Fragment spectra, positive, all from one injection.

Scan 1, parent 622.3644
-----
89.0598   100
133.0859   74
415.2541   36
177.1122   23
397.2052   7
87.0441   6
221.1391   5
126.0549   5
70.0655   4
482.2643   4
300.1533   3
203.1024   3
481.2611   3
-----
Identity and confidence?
Likely formula C26H52O15 ([M+NH4]+, ion C26H56NO15+). (p = 0.71). Observed at 151 s.
Annotated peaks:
- 415.2541 = C18H39O10+
- 221.1391 = C10H21O5+
- 177.1122 = C8H17O4+
- 89.0598 = C4H9O2+
- 87.0441 = C4H7O2+
Candidates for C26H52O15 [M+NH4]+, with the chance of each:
- 0.10 CC1OC(OCCOCCOCCOCCOCCOCCOCCOCCOCCOCCO)C(O)C(O)C1O (in silico)
- 0.03 OCCOCCOCCOCCOCCOCCOCCOCCOCCOCCOC1CC(O)C(O)C(CO)O1 (in silico)
- 0.87 something else

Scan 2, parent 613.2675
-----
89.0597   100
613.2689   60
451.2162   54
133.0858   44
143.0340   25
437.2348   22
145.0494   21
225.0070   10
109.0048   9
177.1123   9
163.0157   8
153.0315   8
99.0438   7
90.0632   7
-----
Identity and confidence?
Tentative composition C24H46NaO16+. This ion alone may not settle the call. (p = 0.73). Observed at 152 s.
Annotated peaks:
- 613.2689 = precursor
- 451.2162 = C18H36NaO11+
- 437.2348 = C18H38NaO10+
- 177.1123 = C8H17O4+
- 145.0494 = C6H9O4+
- 143.0340 = C6H7O4+
- 99.0438 = C5H7O2+
- 89.0597 = C4H9O2+

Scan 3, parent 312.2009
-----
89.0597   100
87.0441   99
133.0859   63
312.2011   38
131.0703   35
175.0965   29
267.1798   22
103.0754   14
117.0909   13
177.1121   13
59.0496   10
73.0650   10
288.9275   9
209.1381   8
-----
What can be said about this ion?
Likely formula C13H26O7 ([M+NH4]+, ion C13H30NO7+). (p = 0.78). Observed at 153 s.
Annotated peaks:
- 312.2011 = precursor
- 267.1798 = C12H27O6+ loss of CH3NO
- 209.1381 = C9H21O5+
- 177.1121 = C8H17O4+
- 131.0703 = C6H11O3+
- 117.0909 = C6H13O2+
- 103.0754 = C5H11O2+
- 89.0597 = C4H9O2+
- 87.0441 = C4H7O2+
- 73.0650 = C4H9O+
- 59.0496 = C3H7O+
Candidates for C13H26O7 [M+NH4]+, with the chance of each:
- 0.29 COCCOCCOCCOCCOCCC(=O)OC
- 0.04 OCCOCCOCCOCCOCCOCC1CO1
- 0.04 COCCOCCOCCOCCOCCOCC=O
- 0.63 something else

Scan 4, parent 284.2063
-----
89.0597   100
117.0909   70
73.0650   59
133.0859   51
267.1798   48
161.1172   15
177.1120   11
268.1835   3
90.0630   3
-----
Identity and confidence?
Tentatively 3,6,9,12,15-Pentaoxaheptadecan-1-ol, CCOCCOCCOCCOCCOCCO (C12H26O6, [M+NH4]+). (p = 0.62). Observed at 153 s.
Annotated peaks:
- 267.1798 = C12H27O6+ loss of NH3
- 117.0909 = C6H13O2+
- 89.0597 = C4H9O2+
- 73.0650 = C4H9O+
Candidates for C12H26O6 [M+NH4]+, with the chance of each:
- 0.62 3,6,9,12,15-Pentaoxaheptadecan-1-ol, CCOCCOCCOCCOCCOCCO
- 0.38 something else

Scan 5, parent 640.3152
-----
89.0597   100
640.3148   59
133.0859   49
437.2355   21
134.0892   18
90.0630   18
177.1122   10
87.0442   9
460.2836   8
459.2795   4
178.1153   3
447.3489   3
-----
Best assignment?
Likely formula C26H51NO15 ([M+Na]+, ion C26H51NNaO15+). This ion alone may not settle the call. (p = 0.83). Observed at 153 s.
Annotated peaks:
- 640.3148 = precursor
- 437.2355 = C18H38NaO10+
- 177.1122 = C8H17O4+
- 89.0597 = C4H9O2+
- 87.0442 = C4H7O2+

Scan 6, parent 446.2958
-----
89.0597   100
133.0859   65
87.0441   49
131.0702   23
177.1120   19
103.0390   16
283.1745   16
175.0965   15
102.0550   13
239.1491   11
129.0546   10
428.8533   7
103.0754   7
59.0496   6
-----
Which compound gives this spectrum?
Likely formula C19H40O10 ([M+NH4]+, ion C19H44NO10+). Class: Organooxygen compounds. (p = 0.81). Observed at 154 s.
Annotated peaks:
- 283.1745 = C12H27O7+
- 239.1491 = C10H23O6+
- 177.1120 = C8H17O4+
- 175.0965 = C8H15O4+
- 131.0702 = C6H11O3+
- 129.0546 = C6H9O3+
- 103.0754 = C5H11O2+
- 103.0390 = C4H7O3+
- 89.0597 = C4H9O2+
- 87.0441 = C4H7O2+
- 59.0496 = C3H7O+
Candidates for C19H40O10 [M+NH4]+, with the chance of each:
- 0.30 nonaethylene glycol monomethyl ether, COCCOCCOCCOCCOCCOCCOCCOCCOCCO
- 0.03 CC(O)COCCOCCOCCOCCOCCOCCOCCOCCO
- 0.67 something else

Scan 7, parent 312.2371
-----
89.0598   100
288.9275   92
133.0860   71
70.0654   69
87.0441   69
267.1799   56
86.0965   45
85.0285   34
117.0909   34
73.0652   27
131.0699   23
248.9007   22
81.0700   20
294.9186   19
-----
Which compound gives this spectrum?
Tentative composition C14H34NO6+. This spectrum alone may not be enough to confirm it. (p = 0.62). Observed at 154 s.
Annotated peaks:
- 267.1799 = C12H27O6+ loss of C2H7N
- 131.0699 = C6H11O3+
- 117.0909 = C6H13O2+
- 89.0598 = C4H9O2+
- 87.0441 = C4H7O2+
- 85.0285 = C4H5O2+
- 81.0700 = C6H9+
- 73.0652 = C4H9O+

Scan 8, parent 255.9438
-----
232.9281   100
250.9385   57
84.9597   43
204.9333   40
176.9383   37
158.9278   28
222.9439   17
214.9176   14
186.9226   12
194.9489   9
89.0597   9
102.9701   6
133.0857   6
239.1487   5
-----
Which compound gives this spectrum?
Reads as inorganic or metal-containing ion. (p = 0.80). Observed at 154 s.

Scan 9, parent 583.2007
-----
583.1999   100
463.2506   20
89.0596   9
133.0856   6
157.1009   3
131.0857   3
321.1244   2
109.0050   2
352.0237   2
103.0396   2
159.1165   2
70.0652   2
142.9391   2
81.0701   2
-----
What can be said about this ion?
Fragments with one fitting formula: 159.1165 C12H15+, 157.1009 C12H13+, 131.0857 C10H11+, 103.0396 C4H7O3+, 89.0596 C4H9O2+, 81.0701 C6H9+, 70.0652 C4H8N+. No confident formula. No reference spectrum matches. Observed at 154 s.

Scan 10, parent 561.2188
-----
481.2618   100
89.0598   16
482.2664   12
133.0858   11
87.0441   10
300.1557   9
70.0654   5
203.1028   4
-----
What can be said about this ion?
Tentatively O=S(=O)(O)OCCOCCOCCOCCOCCOCCOCCOCCOCCOCCO (C20H42O14S, [M+Na]+). This ion alone may not settle the call. (p = 0.53). Observed at 155 s.
Annotated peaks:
- 481.2618 = C20H42NaO11+ loss of SO3
- 89.0598 = C4H9O2+
- 87.0441 = C4H7O2+

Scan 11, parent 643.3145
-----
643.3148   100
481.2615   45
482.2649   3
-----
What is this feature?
Tentative composition C26H52NaO16+. A better scan would help confirm this. (p = 0.69). Observed at 156 s.
Annotated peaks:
- 643.3148 = precursor
- 481.2615 = C20H42NaO11+

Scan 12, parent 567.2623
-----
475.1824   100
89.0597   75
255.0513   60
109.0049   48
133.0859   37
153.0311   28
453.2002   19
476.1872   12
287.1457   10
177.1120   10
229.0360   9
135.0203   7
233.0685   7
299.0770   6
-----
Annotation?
Fragments with one fitting formula: 89.0597 C4H9O2+. No confident formula. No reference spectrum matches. Observed at 157 s.

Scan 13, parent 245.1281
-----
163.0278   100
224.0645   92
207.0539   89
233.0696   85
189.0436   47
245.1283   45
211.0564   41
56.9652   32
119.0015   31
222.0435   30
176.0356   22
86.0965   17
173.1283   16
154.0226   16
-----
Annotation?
Tentative composition C14H17N2O2+. Much of the strong signal is not assigned to this ion. Observed at 157 s.

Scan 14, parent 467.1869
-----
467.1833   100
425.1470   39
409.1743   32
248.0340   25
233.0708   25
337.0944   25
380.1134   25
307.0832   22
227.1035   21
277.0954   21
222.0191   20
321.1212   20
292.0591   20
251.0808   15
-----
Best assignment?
No confident formula. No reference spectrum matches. Observed at 157 s.

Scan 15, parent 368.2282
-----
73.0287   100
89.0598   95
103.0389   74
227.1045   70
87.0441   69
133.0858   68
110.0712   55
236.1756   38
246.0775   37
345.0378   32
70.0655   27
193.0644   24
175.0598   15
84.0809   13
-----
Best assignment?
Fragments with one fitting formula: 110.0712 C5H8N3+, 103.0389 C4H7O3+, 89.0598 C4H9O2+, 87.0441 C4H7O2+, 84.0809 C5H10N+, 73.0287 C3H5O2+, 70.0655 C4H8N+. Ranked ion formulas (unconfirmed): C16H34NO8+ (score 0.32, explains 62%). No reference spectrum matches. Observed at 158 s.

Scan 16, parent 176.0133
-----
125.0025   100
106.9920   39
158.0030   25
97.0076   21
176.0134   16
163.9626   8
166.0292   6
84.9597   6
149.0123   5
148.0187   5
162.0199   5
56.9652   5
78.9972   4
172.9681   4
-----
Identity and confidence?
Reads as calcium adduct ion (CaC6H6N3O+). (p = 0.83). Observed at 160 s.

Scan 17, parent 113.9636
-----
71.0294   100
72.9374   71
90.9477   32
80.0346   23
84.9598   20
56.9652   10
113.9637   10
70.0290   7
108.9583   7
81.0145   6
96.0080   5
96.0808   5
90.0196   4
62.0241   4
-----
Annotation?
Reads as iron adduct ion (FeC2H4NO+). A better scan would help confirm this. (p = 0.95). Observed at 160 s.

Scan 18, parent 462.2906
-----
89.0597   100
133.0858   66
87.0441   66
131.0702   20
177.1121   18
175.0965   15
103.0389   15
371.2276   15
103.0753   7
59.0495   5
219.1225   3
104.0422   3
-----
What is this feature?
[M+NH4]+ of C19H40O11; a weak lead is OCCOCCOCCOCCOCCOCCOCCOCCOCCOCO or something close to it. (p = 0.51). Observed at 161 s.
Annotated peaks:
- 371.2276 = C16H35O9+ loss of C3H9NO2
- 177.1121 = C8H17O4+
- 175.0965 = C8H15O4+
- 131.0702 = C6H11O3+
- 103.0753 = C5H11O2+
- 103.0389 = C4H7O3+
- 89.0597 = C4H9O2+
- 87.0441 = C4H7O2+
- 59.0495 = C3H7O+

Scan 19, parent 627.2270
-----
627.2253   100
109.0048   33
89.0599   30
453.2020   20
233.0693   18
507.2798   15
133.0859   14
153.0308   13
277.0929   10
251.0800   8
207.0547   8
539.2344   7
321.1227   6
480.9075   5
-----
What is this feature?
Tentative composition C24H44KO16+. This ion alone may not settle the call. (p = 0.51). Observed at 162 s.
Annotated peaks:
- 627.2253 = precursor
- 539.2344 = C23H39O14+ loss of CH5KO2
- 277.0929 = C11H17O8+
- 153.0308 = C6H10KO2+
- 109.0048 = C4H6KO+
- 89.0599 = C4H9O2+

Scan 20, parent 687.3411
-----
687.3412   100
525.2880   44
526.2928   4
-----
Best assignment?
Likely formula C28H56O17 ([M+Na]+, ion C28H56NaO17+). (p = 0.78). Observed at 162 s.
Annotated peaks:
- 687.3412 = precursor
- 525.2880 = C22H46NaO12+
Candidates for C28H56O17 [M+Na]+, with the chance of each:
- 0.18 OCCOCCOCCOCCOCCOCCOCCOCCOCCOCCOCCOC1OC(CO)C(O)C(O)C1O (in silico)
- 0.82 something else

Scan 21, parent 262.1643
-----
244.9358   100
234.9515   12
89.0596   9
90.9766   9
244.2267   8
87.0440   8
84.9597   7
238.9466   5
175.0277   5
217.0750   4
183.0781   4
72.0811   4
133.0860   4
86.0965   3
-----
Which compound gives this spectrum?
Tentative composition C12H24NO5+. A better scan would help confirm this. Observed at 163 s.

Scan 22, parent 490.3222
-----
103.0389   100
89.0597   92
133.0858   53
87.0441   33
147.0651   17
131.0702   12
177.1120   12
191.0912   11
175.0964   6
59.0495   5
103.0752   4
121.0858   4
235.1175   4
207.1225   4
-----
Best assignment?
Tentatively COCCOCCOCCOCCOCCOCCOCCOCCOCCOCCO (C21H44O11, [M+NH4]+). Class: Organooxygen compounds. (p = 0.53). Observed at 164 s.
Annotated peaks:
- 191.0912 = C8H15O5+
- 177.1120 = C8H17O4+
- 175.0964 = C8H15O4+
- 147.0651 = C6H11O4+
- 131.0702 = C6H11O3+
- 121.0858 = C5H13O3+
- 103.0752 = C5H11O2+
- 103.0389 = C4H7O3+
- 89.0597 = C4H9O2+
- 87.0441 = C4H7O2+
- 59.0495 = C3H7O+
Candidates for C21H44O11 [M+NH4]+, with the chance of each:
- 0.53 COCCOCCOCCOCCOCCOCCOCCOCCOCCOCCO
- 0.47 something else

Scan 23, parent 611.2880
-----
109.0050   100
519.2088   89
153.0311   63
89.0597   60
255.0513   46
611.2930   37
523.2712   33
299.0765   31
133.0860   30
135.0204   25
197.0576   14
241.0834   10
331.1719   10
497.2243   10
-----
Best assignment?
Fragments with one fitting formula: 89.0597 C4H9O2+. No confident formula. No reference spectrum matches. Observed at 164 s.

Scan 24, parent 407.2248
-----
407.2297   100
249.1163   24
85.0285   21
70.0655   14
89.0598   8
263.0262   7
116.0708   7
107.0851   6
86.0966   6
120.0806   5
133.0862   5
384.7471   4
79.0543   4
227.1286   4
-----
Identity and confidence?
Fragments with one fitting formula: 120.0806 C8H10N+, 116.0708 C5H10NO2+, 107.0851 C8H11+, 89.0598 C4H9O2+, 86.0966 C5H12N+, 85.0285 C4H5O2+, 79.0543 C6H7+, 70.0655 C4H8N+. No confident formula. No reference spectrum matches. Observed at 164 s.

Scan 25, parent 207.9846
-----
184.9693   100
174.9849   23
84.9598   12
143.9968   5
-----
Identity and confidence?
Reads as inorganic or metal-containing ion. (p = 0.80). Observed at 164 s.

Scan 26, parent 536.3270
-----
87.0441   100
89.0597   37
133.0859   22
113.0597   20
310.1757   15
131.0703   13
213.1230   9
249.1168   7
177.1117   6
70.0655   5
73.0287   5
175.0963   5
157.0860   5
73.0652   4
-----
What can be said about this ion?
Likely formula C22H46O13 ([M+NH4]+, ion C22H50NO13+). (p = 0.82). Observed at 164 s.
Annotated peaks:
- 177.1117 = C8H17O4+
- 175.0963 = C8H15O4+
- 157.0860 = C8H13O3+
- 131.0703 = C6H11O3+
- 113.0597 = C6H9O2+
- 89.0597 = C4H9O2+
- 87.0441 = C4H7O2+
- 73.0652 = C4H9O+
- 73.0287 = C3H5O2+

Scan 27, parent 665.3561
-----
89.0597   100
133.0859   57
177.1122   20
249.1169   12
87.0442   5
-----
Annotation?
Tentative composition C28H57O17+. (p = 0.88). Observed at 165 s.
Annotated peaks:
- 177.1122 = C8H17O4+
- 89.0597 = C4H9O2+
- 87.0442 = C4H7O2+

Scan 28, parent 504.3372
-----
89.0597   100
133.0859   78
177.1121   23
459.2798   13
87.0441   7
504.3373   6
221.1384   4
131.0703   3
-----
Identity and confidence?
Tentatively CCOCCOCCOCCOCCOCCOCCOCCOCCOCCOCCO (C22H46O11, [M+NH4]+). Class: Organooxygen compounds. (p = 0.64). Observed at 166 s.
Annotated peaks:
- 504.3373 = precursor
- 459.2798 = C20H43O11+ loss of C2H7N
- 177.1121 = C8H17O4+
- 89.0597 = C4H9O2+
- 87.0441 = C4H7O2+
Candidates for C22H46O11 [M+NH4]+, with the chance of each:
- 0.64 CCOCCOCCOCCOCCOCCOCCOCCOCCOCCOCCO
- 0.03 OCCOCCOCCOCCOCCCCOCCOCCOCCOCCOCCO
- 0.33 something else

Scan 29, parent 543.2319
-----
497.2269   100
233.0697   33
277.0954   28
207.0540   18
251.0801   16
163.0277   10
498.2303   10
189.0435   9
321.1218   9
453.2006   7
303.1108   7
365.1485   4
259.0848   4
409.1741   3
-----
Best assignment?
Tentative composition C26H36N2NaO9+. This ion alone may not settle the call. (p = 0.62). Observed at 166 s.
Annotated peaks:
- 497.2269 = C25H34N2NaO7+ loss of CH2O2
- 365.1485 = C19H22N2NaO4+
- 321.1218 = C17H18N2NaO3+
- 303.1108 = C17H16N2NaO2+
- 277.0954 = C15H14N2NaO2+
- 251.0801 = C13H12N2NaO2+

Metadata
Organism or sample type: Homo sapiens
MS platform: Q Exactive
Study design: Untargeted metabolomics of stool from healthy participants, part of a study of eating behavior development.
Material: stool
Clinical group: healthy
Method: C18 RP-UHPLC, Q Exactive, positive mode
Extract: ethanol-water (9:1)
Data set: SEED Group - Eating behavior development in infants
